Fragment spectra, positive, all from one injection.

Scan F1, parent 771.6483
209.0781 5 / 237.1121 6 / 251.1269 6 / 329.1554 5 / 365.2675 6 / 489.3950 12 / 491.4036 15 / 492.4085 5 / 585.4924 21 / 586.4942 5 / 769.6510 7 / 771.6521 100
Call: Best ion formula, uncertain: C49H87O6+. This scan alone may not settle the call. Elutes at 10.1 min.

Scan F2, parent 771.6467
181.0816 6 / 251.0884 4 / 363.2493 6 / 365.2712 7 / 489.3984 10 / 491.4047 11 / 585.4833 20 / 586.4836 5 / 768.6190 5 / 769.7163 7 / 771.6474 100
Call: Best ion formula, uncertain: C49H87O6+. This scan alone may not settle the call. Elutes at 10.2 min.

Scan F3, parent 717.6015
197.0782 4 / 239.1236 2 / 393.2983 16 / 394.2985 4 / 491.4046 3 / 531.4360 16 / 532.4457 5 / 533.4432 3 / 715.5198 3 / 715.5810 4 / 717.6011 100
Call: The ion is C43H82NaO6+. This scan alone may not settle the call. Elutes at 10.2 min.

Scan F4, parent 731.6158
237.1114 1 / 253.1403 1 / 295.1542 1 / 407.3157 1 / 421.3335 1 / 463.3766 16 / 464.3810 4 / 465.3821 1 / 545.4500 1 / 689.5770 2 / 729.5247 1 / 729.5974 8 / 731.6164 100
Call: Likely formula C44H84O6 ([M+Na]+, ion C44H84NaO6+). (p = 0.71). Elutes at 10.3 min.
Peak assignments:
  m/z 237.1114 C13H17O4+
  m/z 253.1403 C12H22NaO4+
  m/z 407.3157 C25H43O4+
  m/z 731.6164 precursor

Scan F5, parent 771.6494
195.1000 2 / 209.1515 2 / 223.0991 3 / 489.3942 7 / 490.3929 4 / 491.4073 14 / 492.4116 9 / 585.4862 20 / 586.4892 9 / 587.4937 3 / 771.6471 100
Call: Best ion formula, uncertain: C47H88NaO6+. Elutes at 10.3 min.
Peak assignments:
  m/z 195.1000 C9H16NaO3+
  m/z 209.1515 C11H22NaO2+
  m/z 489.3942 C31H53O4+
  m/z 491.4073 C29H56NaO4+
  m/z 585.4862 C36H66NaO4+
  m/z 771.6471 precursor

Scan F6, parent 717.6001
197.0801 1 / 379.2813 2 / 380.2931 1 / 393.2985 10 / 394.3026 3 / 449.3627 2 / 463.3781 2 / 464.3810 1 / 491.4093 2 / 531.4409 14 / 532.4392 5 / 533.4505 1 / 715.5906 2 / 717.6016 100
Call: Best ion formula, uncertain: C43H82NaO6+. This scan alone may not settle the call. Elutes at 10.3 min.

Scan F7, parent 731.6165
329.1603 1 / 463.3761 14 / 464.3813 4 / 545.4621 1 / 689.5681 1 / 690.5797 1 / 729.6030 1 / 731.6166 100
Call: Likely formula C44H84O6 ([M+Na]+, ion C44H84NaO6+). (p = 0.72). Elutes at 10.3 min.
Peak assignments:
  m/z 463.3761 C27H52NaO4+
  m/z 689.5681 C41H78NaO6+
  m/z 731.6166 precursor

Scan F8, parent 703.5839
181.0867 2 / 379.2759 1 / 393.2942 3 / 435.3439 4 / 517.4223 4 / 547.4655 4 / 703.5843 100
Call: Best ion formula, uncertain: C42H80NaO6+. Elutes at 10.7 min.
Peak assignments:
  m/z 181.0867 C10H13O3+
  m/z 435.3439 C25H48NaO4+
  m/z 517.4223 C31H58NaO4+
  m/z 703.5843 precursor

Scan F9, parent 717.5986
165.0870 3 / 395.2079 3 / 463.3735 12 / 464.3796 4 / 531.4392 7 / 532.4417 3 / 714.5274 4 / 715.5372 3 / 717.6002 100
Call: Best ion formula, uncertain: C43H82NaO6+. This scan alone may not settle the call. Elutes at 10.8 min.

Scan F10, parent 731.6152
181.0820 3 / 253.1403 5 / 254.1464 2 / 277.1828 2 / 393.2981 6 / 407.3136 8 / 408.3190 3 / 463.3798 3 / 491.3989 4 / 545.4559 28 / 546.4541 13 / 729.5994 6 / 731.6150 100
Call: Best ion formula, uncertain: C44H84NaO6+. Elutes at 10.9 min.
Peak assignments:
  m/z 253.1403 C12H22NaO4+
  m/z 393.2981 C22H42NaO4+
  m/z 407.3136 C23H44NaO4+
  m/z 463.3798 C29H51O4+
  m/z 545.4559 C33H62NaO4+
  m/z 731.6150 precursor

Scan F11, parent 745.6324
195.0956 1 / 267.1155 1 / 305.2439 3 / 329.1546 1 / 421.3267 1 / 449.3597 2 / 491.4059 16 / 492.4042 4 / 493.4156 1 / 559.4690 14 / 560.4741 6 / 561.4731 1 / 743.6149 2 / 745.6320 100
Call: Best ion formula, uncertain: C45H86NaO6+. Elutes at 10.9 min.
Peak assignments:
  m/z 449.3597 C26H50NaO4+
  m/z 491.4059 C29H56NaO4+
  m/z 559.4690 C34H64NaO4+
  m/z 745.6320 precursor

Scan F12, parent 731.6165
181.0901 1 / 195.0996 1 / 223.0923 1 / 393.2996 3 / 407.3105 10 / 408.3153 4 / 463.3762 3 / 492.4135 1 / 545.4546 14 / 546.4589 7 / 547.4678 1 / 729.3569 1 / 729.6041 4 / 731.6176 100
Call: The ion is C44H84NaO6+. This scan alone may not settle the call. Elutes at 10.9 min.

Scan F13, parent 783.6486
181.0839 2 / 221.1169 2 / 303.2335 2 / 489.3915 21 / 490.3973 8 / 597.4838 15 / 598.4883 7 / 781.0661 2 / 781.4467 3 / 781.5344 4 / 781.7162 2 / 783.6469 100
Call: Best ion formula, uncertain: C50H87O6+. This scan alone may not settle the call. Elutes at 10.9 min.

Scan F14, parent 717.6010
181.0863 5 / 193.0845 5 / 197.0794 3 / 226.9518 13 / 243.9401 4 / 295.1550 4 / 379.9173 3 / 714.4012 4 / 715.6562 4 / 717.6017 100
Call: Best ion formula, uncertain: C43H82NaO6+. Elutes at 11.1 min.

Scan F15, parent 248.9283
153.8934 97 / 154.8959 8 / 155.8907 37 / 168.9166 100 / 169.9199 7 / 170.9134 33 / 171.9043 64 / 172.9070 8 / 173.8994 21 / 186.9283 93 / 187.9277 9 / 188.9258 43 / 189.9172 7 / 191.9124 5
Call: Likely inorganic or metal-containing ion. (p = 0.80). Elutes at 11.3 min.

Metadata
Acquired on: maXis
This injection: material: synthetic acyl ester mixture with fatty acid C11:0; run type: standard; method: LC-MS/MS, maXis Q-ToF, positive mode
Project: Synthetic mixtures of acyl esters
Accession: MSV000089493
